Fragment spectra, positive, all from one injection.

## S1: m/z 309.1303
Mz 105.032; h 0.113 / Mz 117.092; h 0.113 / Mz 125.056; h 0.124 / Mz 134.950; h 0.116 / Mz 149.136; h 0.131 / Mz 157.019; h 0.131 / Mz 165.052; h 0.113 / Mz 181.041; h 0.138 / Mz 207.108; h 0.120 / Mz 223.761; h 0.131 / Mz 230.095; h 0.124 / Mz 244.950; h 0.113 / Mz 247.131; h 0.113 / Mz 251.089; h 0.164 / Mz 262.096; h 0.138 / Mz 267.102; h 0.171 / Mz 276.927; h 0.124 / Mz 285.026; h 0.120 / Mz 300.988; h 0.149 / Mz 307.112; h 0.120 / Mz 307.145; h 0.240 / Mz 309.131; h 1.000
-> Ion formula probably C14H22NaO6+. Another ion of the same compound would help confirm this. Much of the strong signal is not assigned to this ion. RT = 240 s

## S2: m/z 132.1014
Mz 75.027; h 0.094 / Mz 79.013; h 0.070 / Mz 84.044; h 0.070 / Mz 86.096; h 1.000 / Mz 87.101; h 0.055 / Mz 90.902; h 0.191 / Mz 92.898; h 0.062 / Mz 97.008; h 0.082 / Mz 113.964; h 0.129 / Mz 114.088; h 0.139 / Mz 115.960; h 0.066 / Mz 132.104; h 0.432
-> [M+H]+ of C6H13NO2; a weak lead is Leucine, CC(C)CC(N)C(=O)O or something close to it. Class: Carboxylic acids and derivatives. A better scan would help confirm this. (p = 0.50). RT = 241 s.
Peaks: 86.096 C5H12N+; 84.044 C4H6NO+
Ranked candidates for C6H13NO2 [M+H]+: 50% Leucine, CC(C)CC(N)C(=O)O; 6% Isoleucine, CCC(C)C(N)C(=O)O; 44% not listed

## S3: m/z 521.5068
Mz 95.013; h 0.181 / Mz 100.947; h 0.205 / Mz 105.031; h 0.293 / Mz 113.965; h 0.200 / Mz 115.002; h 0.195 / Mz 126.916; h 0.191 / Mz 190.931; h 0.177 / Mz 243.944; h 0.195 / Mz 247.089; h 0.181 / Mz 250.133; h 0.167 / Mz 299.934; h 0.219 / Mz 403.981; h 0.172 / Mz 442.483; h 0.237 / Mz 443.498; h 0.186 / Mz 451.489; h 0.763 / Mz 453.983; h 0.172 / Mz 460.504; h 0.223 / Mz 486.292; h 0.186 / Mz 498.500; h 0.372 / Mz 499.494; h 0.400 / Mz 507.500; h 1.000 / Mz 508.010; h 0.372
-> Small ions: 115.002 C4H3O4+, 95.013 C5H3O2+. RT = 250 s

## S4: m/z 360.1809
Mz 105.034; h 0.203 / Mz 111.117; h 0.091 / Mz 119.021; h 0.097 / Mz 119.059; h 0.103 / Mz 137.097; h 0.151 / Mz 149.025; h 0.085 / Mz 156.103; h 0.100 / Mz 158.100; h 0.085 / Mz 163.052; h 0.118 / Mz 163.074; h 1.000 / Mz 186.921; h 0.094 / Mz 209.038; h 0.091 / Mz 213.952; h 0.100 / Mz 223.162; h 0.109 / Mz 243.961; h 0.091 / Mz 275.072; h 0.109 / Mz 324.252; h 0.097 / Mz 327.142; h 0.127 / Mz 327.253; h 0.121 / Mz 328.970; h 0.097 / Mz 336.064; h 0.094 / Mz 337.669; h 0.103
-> Ion formula probably C20H26NO5+. RT = 256 s

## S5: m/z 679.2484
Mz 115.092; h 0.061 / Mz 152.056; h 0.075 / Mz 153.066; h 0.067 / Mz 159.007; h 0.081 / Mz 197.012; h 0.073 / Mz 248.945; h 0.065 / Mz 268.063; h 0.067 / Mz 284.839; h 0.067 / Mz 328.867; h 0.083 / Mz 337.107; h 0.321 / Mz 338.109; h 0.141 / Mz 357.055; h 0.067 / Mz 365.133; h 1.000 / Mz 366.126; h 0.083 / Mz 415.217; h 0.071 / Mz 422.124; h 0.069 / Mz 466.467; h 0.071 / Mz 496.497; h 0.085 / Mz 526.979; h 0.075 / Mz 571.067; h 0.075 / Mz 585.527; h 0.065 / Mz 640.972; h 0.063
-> Formula candidates: C33H40N2NaO12+, score 0.09. RT = 260 s

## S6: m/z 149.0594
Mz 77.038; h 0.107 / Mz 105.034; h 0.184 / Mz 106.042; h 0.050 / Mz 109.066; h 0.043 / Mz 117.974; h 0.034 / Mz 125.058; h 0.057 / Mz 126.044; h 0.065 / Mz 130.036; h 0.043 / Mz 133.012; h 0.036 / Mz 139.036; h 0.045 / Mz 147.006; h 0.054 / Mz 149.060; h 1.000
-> C9H9O2+; most likely C9H8O2 as [M+H]+. No structure assigned. RT = 293 s

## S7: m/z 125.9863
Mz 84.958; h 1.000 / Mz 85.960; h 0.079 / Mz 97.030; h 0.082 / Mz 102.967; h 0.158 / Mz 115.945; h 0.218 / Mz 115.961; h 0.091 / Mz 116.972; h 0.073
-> Reads as inorganic or metal-containing ion. (p = 0.80). RT = 304 s

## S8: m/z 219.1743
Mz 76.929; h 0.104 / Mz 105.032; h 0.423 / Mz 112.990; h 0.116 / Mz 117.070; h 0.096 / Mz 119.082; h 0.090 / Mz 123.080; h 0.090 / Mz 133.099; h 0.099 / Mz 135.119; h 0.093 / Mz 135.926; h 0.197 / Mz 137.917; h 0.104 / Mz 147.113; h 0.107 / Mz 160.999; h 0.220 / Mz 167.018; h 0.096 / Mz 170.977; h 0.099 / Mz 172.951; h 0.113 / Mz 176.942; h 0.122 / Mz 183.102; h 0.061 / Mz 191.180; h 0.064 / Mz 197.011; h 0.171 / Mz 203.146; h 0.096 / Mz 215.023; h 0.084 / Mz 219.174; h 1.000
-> Ion formula probably C15H23O+. RT = 330 s

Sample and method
Instrument: maXis
Study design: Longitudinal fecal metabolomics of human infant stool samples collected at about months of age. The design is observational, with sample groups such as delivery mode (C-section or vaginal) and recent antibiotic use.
This injection: run type: blank
Project: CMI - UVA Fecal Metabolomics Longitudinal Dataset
